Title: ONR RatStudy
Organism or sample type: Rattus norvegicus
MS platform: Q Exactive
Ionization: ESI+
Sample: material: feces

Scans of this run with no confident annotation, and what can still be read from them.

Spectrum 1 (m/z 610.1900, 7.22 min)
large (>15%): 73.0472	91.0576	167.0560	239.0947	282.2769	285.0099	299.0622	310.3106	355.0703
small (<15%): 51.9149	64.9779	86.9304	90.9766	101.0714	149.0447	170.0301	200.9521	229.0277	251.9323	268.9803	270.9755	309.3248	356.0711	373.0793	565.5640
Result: Reads as siloxane background ion. Confidence 0.95.

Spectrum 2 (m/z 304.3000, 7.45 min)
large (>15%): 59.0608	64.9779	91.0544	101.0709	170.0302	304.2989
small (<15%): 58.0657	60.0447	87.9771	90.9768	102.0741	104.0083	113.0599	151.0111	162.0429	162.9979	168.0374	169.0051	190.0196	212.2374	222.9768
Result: Fragment formulas: 212.2374 C14H30N+, 91.0544 C7H7+, 58.0657 C3H8N+. Benzododecinium, CCCCCCCCCCCC[N+](C)(C)Cc1ccccc1 or a close isomer (C21H38N, [M]+). Much of the strong signal is not assigned to this ion.

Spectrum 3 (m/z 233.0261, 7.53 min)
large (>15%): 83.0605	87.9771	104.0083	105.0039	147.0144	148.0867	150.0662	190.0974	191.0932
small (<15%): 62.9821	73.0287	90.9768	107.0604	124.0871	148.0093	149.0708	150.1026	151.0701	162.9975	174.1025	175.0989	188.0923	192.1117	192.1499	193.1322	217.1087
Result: Small ions: 73.0287 C3H5O2+. No confident formula. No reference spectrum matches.

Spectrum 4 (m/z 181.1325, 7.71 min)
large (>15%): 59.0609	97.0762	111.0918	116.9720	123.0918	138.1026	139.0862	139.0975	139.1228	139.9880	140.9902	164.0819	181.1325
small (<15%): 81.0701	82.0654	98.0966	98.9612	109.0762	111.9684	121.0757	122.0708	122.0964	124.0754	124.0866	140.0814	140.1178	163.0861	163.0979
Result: Mass differences fit C2H2O to 139.1228, C3H6 to 139.0862. Tentative composition C10H17N2O+. This spectrum alone may not be enough to confirm it.
